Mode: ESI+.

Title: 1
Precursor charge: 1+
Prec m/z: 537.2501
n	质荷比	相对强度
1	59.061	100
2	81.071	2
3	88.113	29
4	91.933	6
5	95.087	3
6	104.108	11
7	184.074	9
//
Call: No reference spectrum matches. No confident formula. Fragments with one fitting formula: 104.108 C5H14NO+, 88.113 C5H14N+, 59.061 C2H7N2+. Observed at 284 s.

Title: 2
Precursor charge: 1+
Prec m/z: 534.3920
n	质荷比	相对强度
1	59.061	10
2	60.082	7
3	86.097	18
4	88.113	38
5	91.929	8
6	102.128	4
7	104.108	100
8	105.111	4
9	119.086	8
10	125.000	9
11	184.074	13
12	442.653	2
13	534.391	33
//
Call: Tentatively the lipid LPC O-20:2 (C28H56NO6P, [M+H]+). Observed at 283 s.
Annotated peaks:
534.391 C28H57NO6P+ (precursor)
125.000 C2H6O4P+
119.086 C9H11+
104.108 C5H14NO+
102.128 C6H16N+
88.113 C5H14N+
86.097 C5H12N+
60.082 C3H10N+

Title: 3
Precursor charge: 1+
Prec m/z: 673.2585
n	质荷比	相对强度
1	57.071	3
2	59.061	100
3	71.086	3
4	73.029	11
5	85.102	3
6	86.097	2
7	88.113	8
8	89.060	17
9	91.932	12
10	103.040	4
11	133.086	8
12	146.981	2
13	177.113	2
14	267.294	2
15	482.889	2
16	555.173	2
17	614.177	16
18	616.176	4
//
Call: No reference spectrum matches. No confident formula. Fragments with one fitting formula: 89.060 C4H9O2+, 88.113 C5H14N+, 73.029 C3H5O2+, 59.061 C2H7N2+. Observed at 284 s.

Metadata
Sample origin: Homo sapiens
Acquired on: Q-Exactive
Preparation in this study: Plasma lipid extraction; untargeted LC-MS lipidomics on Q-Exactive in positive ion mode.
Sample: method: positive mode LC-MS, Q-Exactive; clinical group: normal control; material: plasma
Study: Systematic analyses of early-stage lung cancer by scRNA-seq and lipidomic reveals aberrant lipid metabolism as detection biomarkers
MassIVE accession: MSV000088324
